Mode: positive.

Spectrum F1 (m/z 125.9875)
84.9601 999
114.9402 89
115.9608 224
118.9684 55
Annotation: Tentative composition C3H6Cl2N+. Confidence 0.71. RT 9.0 min.
Peak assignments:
  m/z 84.9601 CH3Cl2+ loss of C2H3N

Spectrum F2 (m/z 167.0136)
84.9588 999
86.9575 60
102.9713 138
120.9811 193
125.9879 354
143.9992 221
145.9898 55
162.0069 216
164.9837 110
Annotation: Likely manganese adduct ion: MnC6H10NO+. Confidence 0.63. RT 9.1 min.

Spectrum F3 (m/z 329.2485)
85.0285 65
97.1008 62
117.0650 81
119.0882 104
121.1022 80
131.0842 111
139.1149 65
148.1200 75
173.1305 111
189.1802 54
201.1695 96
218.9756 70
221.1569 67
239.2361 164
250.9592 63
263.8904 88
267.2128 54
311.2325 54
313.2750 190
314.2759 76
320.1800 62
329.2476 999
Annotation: Tentative composition C22H33O2+. RT 9.3 min.

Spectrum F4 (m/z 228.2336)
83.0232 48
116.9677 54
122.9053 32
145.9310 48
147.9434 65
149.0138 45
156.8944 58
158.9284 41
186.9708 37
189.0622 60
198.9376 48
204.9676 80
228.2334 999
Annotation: Tentative composition C14H30NO+. This scan alone may not settle the call. RT 9.3 min.

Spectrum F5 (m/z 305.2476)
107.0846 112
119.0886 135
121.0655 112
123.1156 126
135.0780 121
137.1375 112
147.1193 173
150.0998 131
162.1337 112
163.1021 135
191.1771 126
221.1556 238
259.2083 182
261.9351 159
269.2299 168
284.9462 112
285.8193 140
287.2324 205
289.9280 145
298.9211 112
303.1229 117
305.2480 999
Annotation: Ion formula C20H33O2+; adduct and structure open. Much of the strong signal is not assigned to this ion. RT 9.4 min.

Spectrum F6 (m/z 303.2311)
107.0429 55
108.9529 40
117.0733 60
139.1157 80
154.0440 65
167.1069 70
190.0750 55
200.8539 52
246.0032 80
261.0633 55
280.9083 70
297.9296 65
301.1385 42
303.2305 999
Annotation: Tentative composition C20H31O2+. This scan alone may not settle the call. RT 9.5 min.

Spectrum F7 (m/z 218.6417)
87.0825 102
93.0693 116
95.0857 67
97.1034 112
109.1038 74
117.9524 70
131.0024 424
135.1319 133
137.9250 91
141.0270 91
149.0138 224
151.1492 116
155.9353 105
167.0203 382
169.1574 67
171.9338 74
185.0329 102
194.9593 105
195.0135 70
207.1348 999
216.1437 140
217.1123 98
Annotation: No confident formula. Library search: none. RT 9.5 min.

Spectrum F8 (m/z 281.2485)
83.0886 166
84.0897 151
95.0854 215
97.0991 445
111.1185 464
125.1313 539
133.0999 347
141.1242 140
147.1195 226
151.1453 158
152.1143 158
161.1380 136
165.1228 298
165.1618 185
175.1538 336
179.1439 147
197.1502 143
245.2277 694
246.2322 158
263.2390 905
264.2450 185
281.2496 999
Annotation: Ion formula C18H33O2+; adduct and structure open. RT 9.5 min.

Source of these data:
Sample origin: Mus musculus
Mass spectrometer: maXis
Sample: material: small intestine
Title: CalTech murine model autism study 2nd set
